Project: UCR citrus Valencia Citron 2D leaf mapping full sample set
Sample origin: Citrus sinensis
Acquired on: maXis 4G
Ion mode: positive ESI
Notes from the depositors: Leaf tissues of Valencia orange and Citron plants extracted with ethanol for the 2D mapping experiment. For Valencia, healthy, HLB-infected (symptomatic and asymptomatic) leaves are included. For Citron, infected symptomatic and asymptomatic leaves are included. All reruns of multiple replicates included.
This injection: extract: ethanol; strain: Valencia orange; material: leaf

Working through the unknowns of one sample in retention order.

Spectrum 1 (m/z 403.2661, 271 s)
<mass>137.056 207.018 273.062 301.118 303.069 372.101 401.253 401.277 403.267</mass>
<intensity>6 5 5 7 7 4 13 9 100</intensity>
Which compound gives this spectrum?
Ion formula probably C19H40NaO7+. This ion alone may not settle the call.

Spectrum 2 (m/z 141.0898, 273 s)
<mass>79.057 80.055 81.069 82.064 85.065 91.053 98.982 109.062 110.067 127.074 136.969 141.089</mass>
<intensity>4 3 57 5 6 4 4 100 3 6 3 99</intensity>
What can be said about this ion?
Ion formula probably C8H13O2+. This scan alone may not settle the call.

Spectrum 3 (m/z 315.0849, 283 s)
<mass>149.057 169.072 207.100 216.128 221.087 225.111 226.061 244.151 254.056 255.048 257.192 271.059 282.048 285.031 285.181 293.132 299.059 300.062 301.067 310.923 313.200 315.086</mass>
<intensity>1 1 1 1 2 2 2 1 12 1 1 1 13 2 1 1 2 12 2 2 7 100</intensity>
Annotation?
Likely formula C17H14O6 ([M+H]+, ion C17H15O6+).

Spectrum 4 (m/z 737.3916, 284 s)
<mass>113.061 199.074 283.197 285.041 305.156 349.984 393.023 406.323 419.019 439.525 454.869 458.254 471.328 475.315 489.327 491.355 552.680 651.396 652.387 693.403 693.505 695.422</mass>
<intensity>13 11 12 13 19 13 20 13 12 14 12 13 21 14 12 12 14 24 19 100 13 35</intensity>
<label>"" "C13H11O2+" "C10H27N4O5+" "" "" "" "" "" "" "" "" "C26H36NO6+" "" "" "" "" "" "" "" "C42H53N4O5+ loss of CO2" "" ""</label>
Which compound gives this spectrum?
Ion formula probably C43H53N4O7+.

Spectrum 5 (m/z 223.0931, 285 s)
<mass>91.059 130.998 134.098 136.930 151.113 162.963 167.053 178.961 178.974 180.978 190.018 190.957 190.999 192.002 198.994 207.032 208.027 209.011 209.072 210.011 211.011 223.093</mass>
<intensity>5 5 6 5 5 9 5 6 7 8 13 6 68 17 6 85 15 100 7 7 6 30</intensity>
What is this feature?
Reads as siloxane background ion.

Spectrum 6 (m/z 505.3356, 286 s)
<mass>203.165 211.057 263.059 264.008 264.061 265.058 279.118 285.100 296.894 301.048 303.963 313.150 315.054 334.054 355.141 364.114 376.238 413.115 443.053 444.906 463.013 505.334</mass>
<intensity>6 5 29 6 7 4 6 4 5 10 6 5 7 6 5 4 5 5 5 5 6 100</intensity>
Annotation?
Ion formula probably C24H50NaO9+. This ion alone may not settle the call.

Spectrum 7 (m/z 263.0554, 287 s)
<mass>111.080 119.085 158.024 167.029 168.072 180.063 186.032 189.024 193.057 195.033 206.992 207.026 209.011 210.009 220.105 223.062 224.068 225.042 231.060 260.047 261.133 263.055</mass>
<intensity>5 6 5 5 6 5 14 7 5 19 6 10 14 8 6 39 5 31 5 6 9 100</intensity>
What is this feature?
Reads as siloxane background ion. This scan alone may not settle the call.

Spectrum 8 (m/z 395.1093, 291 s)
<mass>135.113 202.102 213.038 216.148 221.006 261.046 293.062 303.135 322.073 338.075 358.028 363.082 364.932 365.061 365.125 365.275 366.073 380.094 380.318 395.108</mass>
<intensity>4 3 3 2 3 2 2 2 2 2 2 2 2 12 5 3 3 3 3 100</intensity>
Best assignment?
Likely formula C20H20O7 ([M+Na]+, ion C20H20NaO7+).

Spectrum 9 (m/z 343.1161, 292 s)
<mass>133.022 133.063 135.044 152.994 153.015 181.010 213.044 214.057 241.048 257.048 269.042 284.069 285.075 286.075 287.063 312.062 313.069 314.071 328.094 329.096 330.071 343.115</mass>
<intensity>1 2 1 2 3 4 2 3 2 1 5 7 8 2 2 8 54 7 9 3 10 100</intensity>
<label>"" "" "" "" "" "" "" "" "C14H9O4+" "" "C15H9O5+ loss of C4H10O" "" "C16H13O5+ loss of C3H6O" "" "" "" "C17H13O6+ loss of C2H6" "" "" "" "" "C19H19O6+ precursor"</label>
Annotation?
[M+H]+ of C19H18O6; probably 6-Demethoxytangeretin, COc1ccc(-c2cc(=O)c3c(OC)cc(OC)c(OC)c3o2)cc1 or a near isomer. Likely class: Flavonoids.
Candidates for C19H18O6 [M+H]+, with the chance of each: 6-Demethoxytangeretin, COc1ccc(-c2cc(=O)c3c(OC)cc(OC)c(OC)c3o2)cc1, p=0.23; Scutellarein tetramethyl ether, COc1ccc(-c2cc(=O)c3c(OC)c(OC)c(OC)cc3o2)cc1, p=0.11; COc1ccc(-c2coc3c(OC)c(OC)cc(OC)c3c2=O)cc1, p=0.04; other, p=0.62

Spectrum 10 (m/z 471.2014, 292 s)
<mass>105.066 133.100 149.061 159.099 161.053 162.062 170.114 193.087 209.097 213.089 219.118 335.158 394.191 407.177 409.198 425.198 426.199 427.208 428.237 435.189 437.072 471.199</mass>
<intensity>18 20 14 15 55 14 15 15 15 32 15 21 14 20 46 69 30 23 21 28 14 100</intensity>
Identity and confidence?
Ion formula C26H31O8+; adduct and structure open. This scan alone may not settle the call.

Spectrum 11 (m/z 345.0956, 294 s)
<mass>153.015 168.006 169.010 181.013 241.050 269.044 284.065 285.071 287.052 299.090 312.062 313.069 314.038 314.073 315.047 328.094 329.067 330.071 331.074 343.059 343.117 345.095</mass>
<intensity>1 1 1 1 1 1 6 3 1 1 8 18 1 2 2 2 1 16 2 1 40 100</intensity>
<label>"" "" "" "" "" "" "" "" "" "" "" "C17H13O6+ loss of CH4O" "" "" "" "" "" "" "" "" "" "C18H17O7+ precursor"</label>
Best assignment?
Ion formula C18H17O7+; adduct and structure open. Likely class: Flavonoids.

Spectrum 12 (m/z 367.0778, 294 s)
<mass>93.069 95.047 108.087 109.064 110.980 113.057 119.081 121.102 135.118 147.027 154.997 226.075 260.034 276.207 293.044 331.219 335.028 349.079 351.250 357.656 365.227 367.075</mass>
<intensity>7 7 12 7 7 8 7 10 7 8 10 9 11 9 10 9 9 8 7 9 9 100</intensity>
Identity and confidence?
Ion formula probably C18H16NaO7+. This scan alone may not settle the call.

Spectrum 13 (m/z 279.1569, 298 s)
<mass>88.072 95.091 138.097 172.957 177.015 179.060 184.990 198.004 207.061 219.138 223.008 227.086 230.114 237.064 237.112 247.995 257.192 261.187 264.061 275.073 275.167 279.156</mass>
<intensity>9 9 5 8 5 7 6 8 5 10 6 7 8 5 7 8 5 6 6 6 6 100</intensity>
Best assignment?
Ion formula probably C14H24NaO4+. This ion alone may not settle the call.

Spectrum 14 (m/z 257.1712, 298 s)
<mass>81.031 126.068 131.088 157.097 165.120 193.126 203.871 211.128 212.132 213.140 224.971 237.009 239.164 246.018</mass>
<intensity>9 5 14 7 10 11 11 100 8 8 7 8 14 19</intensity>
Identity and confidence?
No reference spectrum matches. No formula scored well. Neutral losses: C2H6O to 211.128.

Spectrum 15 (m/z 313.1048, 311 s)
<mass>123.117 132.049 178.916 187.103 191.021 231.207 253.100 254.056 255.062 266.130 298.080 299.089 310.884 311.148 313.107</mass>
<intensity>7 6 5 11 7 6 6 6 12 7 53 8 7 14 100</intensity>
<label>"C9H15+" "" "" "" "" "" "" "" "C13H12NaO4+ loss of C3H6O" "" "" "C15H16NaO5+ loss of CH2" "" "" "C16H18NaO5+ precursor"</label>
Which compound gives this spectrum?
Ion formula probably C16H18NaO5+.

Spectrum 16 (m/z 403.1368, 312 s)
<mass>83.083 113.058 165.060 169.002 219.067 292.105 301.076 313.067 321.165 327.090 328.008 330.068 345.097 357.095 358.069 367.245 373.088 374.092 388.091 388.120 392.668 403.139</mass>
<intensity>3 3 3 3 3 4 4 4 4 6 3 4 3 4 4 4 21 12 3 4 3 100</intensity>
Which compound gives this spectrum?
Likely formula C21H22O8 ([M+H]+, ion C21H23O8+).

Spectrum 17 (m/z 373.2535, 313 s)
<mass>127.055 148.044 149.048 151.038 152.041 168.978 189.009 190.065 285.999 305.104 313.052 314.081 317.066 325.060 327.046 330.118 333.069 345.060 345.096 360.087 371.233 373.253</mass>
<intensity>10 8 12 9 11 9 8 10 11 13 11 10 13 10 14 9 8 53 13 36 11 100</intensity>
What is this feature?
Ion formula probably C18H38NaO6+. This ion alone may not settle the call. Much of the strong signal is not assigned to this ion.

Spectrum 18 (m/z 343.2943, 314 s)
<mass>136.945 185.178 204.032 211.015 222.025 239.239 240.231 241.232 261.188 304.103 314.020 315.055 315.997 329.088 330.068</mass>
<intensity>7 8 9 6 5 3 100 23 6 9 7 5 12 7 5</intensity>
<label>"" "" "" "" "" "" "C15H30NO+" "" "" "" "" "" "" "" ""</label>
Which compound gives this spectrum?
Ion formula probably C19H39N2O3+.

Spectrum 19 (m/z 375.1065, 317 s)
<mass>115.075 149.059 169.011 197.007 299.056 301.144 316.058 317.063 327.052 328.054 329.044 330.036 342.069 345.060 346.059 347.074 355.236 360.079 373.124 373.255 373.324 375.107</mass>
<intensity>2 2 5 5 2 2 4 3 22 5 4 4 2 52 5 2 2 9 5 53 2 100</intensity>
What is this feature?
Ion formula C19H19O8+; adduct and structure open. This scan alone may not settle the call.

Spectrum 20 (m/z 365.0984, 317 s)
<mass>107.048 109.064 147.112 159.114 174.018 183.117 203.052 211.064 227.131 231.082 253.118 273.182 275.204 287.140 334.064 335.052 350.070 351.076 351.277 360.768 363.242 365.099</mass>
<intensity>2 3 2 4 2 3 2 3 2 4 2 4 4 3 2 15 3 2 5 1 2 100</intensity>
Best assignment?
Ion formula C19H18NaO6+; adduct and structure open. This scan alone may not settle the call.

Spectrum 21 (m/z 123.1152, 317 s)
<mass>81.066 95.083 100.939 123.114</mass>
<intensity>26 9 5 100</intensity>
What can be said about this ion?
Ion formula probably C7H16Na+.
Candidates for C7H16 [M+Na]+, with the chance of each: Heptane, CCCCCCC, p=0.41; other, p=0.59

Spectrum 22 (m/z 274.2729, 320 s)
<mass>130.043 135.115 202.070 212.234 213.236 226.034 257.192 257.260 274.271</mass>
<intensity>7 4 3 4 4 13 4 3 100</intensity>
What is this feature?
Ion formula probably C16H36NO2+. This scan alone may not settle the call.
